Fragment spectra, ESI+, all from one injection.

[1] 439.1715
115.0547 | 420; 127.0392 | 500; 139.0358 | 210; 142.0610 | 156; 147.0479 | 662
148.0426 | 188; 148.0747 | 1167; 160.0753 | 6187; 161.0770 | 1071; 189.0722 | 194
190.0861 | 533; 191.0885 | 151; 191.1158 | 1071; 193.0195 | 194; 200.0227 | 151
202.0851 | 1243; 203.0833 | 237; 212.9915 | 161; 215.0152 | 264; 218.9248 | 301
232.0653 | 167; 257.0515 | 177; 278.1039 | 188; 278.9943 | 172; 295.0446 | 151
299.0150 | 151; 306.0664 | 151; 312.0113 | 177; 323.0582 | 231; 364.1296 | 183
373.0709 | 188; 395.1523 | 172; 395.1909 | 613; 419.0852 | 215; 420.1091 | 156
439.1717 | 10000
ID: Ion C20H27N2O9+, likely [M+H]+ of C20H26N2O9; structure open. This scan alone may not settle the call. Retention 1.4 min.
Chance of each structure for C20H26N2O9 [M+H]+: CNCCc1c[nH]c2ccc(OC3OC(COC(=O)CC(=O)O)C(O)C(O)C3O)cc12 (in silico), p=16% | other, p=84%
Peaks: 115.0547 C9H7+ | 127.0392 C6H7O3+ | 148.0747 C9H10NO+ | 160.0753 C10H10NO+ | 190.0861 C11H12NO2+ | 202.0851 C12H12NO2+ | 215.0152 C3H7N2O9+ | 439.1717 C20H27N2O9+ precursor

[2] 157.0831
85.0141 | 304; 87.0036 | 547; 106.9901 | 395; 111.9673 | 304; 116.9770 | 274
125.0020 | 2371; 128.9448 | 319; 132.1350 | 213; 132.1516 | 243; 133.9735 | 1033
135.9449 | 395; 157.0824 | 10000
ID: Tentative composition C6H14NaO3+. This ion alone may not settle the call. Retention 1.4 min.

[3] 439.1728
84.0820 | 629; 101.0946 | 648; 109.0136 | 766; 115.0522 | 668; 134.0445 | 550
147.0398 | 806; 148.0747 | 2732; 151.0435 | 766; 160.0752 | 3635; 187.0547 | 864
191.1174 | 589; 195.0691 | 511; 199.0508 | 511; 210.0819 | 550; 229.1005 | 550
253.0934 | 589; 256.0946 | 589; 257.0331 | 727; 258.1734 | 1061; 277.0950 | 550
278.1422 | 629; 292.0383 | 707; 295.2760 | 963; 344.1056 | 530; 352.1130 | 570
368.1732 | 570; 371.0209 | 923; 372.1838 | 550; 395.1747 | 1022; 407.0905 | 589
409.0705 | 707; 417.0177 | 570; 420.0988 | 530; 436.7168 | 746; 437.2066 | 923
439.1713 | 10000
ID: Ion C20H27N2O9+, likely [M+H]+ of C20H26N2O9; structure open. This scan alone may not settle the call. Retention 1.4 min.
Chance of each structure for C20H26N2O9 [M+H]+: CNCCc1c[nH]c2ccc(OC3OC(COC(=O)CC(=O)O)C(O)C(O)C3O)cc12 (in silico), p=14% | other, p=86%
Peaks: 84.0820 C5H10N+ | 101.0946 C6H13O+ | 109.0136 C2H5O5+ | 134.0445 C4H8NO4+ | 147.0398 C4H7N2O4+ | 148.0747 C9H10NO+ | 160.0752 C10H10NO+ | 191.1174 C11H15N2O+ | 199.0508 C11H7N2O2+ | 229.1005 C18H13+ | 253.0934 C9H17O8+ | 277.0950 C17H13N2O2+ | 368.1732 C18H26NO7+

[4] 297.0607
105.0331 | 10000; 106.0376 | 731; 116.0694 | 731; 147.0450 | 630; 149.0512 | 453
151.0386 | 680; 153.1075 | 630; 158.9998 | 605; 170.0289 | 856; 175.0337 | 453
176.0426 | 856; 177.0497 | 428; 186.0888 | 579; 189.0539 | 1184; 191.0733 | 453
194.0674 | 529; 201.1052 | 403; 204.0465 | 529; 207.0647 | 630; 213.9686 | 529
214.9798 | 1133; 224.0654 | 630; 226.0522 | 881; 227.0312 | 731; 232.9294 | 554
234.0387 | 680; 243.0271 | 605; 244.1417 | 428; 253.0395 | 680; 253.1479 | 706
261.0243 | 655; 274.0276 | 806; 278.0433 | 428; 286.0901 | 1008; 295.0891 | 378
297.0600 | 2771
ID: Tentative composition C13H13O8+. This scan alone may not settle the call. Retention 1.4 min.
Chance of each structure for C13H12O8 [M+H]+: 2-(2-benzoyloxy-2-oxoethyl)-2-hydroxybutanedioic acid, O=C(O)CC(O)(CC(=O)OC(=O)c1ccccc1)C(=O)O, p=7% | 2-benzoyloxypropane-1,2,3-tricarboxylic acid, O=C(O)CC(CC(=O)O)(OC(=O)c1ccccc1)C(=O)O, p=5% | other, p=88%
Peaks: 105.0331 C7H5O+ | 147.0450 C9H7O2+ | 151.0386 C8H7O3+ | 189.0539 C11H9O3+ | 207.0647 C11H11O4+ | 243.0271 C13H7O5+ | 297.0600 C13H13O8+ precursor

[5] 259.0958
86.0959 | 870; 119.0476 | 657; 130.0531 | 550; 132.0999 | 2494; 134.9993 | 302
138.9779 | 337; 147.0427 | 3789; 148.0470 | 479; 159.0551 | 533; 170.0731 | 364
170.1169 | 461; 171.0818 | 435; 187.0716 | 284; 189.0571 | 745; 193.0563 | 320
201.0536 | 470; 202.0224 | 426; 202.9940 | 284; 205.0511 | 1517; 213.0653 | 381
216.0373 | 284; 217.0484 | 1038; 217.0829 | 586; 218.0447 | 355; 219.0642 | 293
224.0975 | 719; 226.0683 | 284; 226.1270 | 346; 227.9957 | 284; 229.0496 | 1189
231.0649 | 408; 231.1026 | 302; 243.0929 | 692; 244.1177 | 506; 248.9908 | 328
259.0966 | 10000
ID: Precursor loses C2H4 to 231.0649, C3H6 to 217.0484, C5H7NO3 to 130.0531. Small ions: 86.0959 C5H12N+. Commonly read as 86.0959 (leucine or isoleucine immonium), though other structures fit. Retention 1.5 min.

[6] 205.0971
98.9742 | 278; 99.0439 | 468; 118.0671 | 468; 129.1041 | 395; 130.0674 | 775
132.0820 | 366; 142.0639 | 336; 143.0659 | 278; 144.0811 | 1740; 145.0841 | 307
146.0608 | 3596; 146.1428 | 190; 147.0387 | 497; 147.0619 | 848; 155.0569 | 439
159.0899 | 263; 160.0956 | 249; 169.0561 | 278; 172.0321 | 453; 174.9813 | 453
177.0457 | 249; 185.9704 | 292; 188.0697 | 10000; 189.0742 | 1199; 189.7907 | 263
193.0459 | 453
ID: Likely Tryptophan, NC(Cc1c[nH]c2ccccc12)C(=O)O (C11H12N2O2, [M+H]+). Class: Indoles and derivatives. This scan alone may not settle the call. Retention 1.5 min.
Chance of each structure for C11H12N2O2 [M+H]+: Tryptophan, NC(Cc1c[nH]c2ccccc12)C(=O)O, p=87% | other, p=13%
Peaks: 99.0439 C5H7O2+ | 144.0811 C10H10N+ | 146.0608 C9H8NO+ | 188.0697 C11H10NO2+

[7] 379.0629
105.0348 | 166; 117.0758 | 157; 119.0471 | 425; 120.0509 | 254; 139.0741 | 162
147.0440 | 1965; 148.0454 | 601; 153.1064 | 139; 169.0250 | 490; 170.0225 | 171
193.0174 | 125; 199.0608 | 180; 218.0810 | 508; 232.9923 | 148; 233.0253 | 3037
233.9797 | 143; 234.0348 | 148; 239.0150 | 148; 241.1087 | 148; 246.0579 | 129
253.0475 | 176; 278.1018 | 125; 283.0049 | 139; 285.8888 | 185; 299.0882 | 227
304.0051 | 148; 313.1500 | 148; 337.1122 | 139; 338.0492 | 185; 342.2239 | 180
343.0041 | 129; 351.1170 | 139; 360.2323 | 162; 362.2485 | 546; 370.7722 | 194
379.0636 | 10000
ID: Tentative composition C15H16NaO10+. Retention 1.5 min.
Chance of each structure for C15H16O10 [M+Na]+: Coumaroyl + C6H9O8, O=C(C=Cc1ccc(O)cc1)OC(C(=O)O)C(O)C(O)C(O)C(=O)O, p=14% | other, p=86%
Peaks: 105.0348 C7H5O+ | 119.0471 C6H8NaO+ | 147.0440 C9H7O2+ | 169.0250 C9H6NaO2+ | 199.0608 C9H11O5+ | 233.0253 C6H10NaO8+ | 239.0150 C8H8NaO7+ | 253.0475 C13H10NaO4+ | 283.0049 C9H8NaO9+ | 379.0636 C15H16NaO10+ precursor

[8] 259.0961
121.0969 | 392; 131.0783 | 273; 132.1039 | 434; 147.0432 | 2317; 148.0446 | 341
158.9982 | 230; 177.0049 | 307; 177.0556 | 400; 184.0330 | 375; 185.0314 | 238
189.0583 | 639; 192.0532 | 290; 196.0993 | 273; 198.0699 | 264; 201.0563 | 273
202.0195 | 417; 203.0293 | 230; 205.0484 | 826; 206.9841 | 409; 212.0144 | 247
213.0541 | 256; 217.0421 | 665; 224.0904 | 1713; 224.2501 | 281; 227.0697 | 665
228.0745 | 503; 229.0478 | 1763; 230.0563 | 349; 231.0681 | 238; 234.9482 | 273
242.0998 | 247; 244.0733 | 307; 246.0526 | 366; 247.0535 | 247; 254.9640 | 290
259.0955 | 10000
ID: Tentative composition C15H15O4+. Retention 1.5 min.

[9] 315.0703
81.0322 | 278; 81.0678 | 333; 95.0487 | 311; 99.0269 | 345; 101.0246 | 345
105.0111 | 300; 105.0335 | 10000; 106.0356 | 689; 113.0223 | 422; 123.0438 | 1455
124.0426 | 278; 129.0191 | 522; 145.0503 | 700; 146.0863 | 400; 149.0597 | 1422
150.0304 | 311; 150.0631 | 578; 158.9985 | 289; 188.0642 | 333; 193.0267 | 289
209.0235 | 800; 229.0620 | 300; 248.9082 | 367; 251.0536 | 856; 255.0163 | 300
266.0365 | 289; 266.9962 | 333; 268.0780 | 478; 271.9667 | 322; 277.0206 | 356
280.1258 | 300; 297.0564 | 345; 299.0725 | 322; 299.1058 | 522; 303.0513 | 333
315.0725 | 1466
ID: Tentative composition C13H15O9+. This ion alone may not settle the call. Retention 1.5 min.
Peaks: 105.0335 C7H5O+ | 113.0223 C5H5O3+ | 123.0438 C7H7O2+ | 129.0191 C5H5O4+ | 145.0503 C6H9O4+ | 149.0597 C9H9O2+ | 251.0536 C12H11O6+ | 315.0725 C13H15O9+ precursor

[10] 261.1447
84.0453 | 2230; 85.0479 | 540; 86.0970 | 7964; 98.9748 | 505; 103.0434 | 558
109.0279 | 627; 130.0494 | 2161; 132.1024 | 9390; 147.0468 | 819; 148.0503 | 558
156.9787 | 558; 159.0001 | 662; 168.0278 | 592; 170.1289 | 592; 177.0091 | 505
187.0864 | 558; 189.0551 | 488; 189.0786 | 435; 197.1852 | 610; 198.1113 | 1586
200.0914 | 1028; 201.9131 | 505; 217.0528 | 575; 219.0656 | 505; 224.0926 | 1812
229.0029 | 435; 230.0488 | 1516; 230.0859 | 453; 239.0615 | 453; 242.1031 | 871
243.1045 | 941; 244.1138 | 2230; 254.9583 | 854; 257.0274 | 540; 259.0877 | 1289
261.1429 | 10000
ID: Tentatively gamma-Glutamylleucine, CC(C)CC(NC(=O)CCC(N)C(=O)O)C(=O)O or a related isomer (C11H20N2O5, [M+H]+). Class: Carboxylic acids and derivatives. Retention 1.5 min.
Chance of each structure for C11H20N2O5 [M+H]+: gamma-Glutamylleucine, CC(C)CC(NC(=O)CCC(N)C(=O)O)C(=O)O, p=41% | gamma-Glu-Ile, CCC(C)C(NC(=O)CCC(N)C(=O)O)C(=O)O, p=26% | 2-[[(4S)-4-amino-4-carboxybutanoyl]amino]hexanoic acid, CCCCC(NC(=O)CCC(N)C(=O)O)C(=O)O, p=7% | other, p=26%
Peaks: 84.0453 C4H6NO+ | 86.0970 C5H12N+ | 109.0279 C6H5O2+ | 130.0494 C5H8NO3+ | 132.1024 C6H14NO2+ | 198.1113 C10H16NO3+ | 200.0914 C9H14NO4+ | 261.1429 C11H21N2O5+ precursor

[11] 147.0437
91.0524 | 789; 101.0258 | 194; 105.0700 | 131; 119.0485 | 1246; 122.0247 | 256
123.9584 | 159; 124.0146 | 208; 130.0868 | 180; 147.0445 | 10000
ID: The ion is C9H7O2+. Retention 1.5 min.

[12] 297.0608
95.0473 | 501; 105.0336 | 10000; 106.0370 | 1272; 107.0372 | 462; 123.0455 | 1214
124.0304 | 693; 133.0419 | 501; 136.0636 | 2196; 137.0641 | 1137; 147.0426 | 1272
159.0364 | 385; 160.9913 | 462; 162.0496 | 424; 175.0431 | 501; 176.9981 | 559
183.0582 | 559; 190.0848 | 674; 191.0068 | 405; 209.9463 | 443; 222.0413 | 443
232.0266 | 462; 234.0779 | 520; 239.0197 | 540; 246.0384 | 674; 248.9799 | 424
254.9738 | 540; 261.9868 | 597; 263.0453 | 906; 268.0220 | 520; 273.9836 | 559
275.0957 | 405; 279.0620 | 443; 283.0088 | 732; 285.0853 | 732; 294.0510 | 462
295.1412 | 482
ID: Tentative composition C13H13O8+. This scan alone may not settle the call. Retention 1.5 min.
Chance of each structure for C13H12O8 [M+H]+: 2-(2-benzoyloxy-2-oxoethyl)-2-hydroxybutanedioic acid, O=C(O)CC(O)(CC(=O)OC(=O)c1ccccc1)C(=O)O, p=7% | 2-benzoyloxypropane-1,2,3-tricarboxylic acid, O=C(O)CC(CC(=O)O)(OC(=O)c1ccccc1)C(=O)O, p=5% | other, p=88%
Peaks: 105.0336 C7H5O+ | 147.0426 C9H7O2+ | 239.0197 C10H7O7+

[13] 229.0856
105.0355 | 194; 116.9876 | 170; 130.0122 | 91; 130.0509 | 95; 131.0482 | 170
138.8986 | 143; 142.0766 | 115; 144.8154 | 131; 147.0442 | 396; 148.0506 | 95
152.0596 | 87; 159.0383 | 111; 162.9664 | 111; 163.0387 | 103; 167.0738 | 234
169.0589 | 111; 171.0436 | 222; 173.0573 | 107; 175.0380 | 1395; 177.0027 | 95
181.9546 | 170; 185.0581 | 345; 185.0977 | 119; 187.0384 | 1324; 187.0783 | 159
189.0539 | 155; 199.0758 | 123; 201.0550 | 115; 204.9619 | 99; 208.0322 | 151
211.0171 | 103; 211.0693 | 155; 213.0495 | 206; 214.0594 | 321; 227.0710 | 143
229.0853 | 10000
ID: Ion C14H13O3+, likely [M+H]+ of C14H12O3; structure open. Class: Coumarins and derivatives. Retention 1.5 min.
Peaks: 131.0482 C9H7O+ | 147.0442 C9H7O2+ | 163.0387 C9H7O3+ | 171.0436 C11H7O2+ | 175.0380 C10H7O3+ | 185.0581 C12H9O2+ | 185.0977 C13H13O+ | 187.0384 C11H7O3+ | 189.0539 C11H9O3+ | 199.0758 C13H11O2+ | 201.0550 C12H9O3+ | 229.0853 C14H13O3+ precursor

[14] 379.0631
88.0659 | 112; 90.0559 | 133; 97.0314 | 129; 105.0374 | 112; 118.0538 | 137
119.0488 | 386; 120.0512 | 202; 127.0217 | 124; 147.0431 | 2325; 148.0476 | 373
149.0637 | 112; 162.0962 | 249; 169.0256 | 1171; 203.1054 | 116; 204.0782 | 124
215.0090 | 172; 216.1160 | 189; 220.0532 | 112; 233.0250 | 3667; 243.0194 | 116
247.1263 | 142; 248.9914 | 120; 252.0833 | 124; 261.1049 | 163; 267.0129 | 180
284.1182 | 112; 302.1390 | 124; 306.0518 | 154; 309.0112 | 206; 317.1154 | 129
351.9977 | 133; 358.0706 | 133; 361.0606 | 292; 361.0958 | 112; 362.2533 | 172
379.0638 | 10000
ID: Tentatively Coumaroyl + C6H9O8, O=C(C=Cc1ccc(O)cc1)OC(C(=O)O)C(O)C(O)C(O)C(=O)O (C15H16O10, [M+Na]+). Retention 1.5 min.
Chance of each structure for C15H16O10 [M+Na]+: Coumaroyl + C6H9O8, O=C(C=Cc1ccc(O)cc1)OC(C(=O)O)C(O)C(O)C(O)C(=O)O, p=63% | other, p=37%
Peaks: 119.0488 C8H7O+ | 147.0431 C9H7O2+ | 169.0256 C9H6NaO2+ | 233.0250 C6H10NaO8+ | 379.0638 C15H16NaO10+ precursor

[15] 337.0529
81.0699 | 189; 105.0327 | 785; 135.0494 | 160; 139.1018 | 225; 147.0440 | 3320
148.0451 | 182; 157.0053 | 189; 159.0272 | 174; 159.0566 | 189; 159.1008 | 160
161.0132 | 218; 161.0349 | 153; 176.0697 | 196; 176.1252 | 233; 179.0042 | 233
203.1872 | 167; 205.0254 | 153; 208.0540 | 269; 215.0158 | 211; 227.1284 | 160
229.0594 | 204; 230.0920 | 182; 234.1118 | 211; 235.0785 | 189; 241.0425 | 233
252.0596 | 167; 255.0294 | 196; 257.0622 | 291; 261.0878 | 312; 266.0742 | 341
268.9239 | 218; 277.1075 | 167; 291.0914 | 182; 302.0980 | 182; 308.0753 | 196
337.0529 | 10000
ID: Ion C13H14NaO9+, likely [M+Na]+ of C13H14O9; structure open. This ion alone may not settle the call. Retention 1.5 min.
Peaks: 81.0699 C6H9+ | 105.0327 C7H5O+ | 147.0440 C9H7O2+ | 215.0158 C6H8NaO7+ | 337.0529 C13H14NaO9+ precursor

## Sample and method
Species: Citrus sinensis
Instrument: maXis 4G
Preparation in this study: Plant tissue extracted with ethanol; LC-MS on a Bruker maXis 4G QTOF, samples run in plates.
Genotype: rootstock: Sour Orange
Material: Roots
Health: Survivor
Hlb disease rating: 1.5
Strain: Parson Brown
Data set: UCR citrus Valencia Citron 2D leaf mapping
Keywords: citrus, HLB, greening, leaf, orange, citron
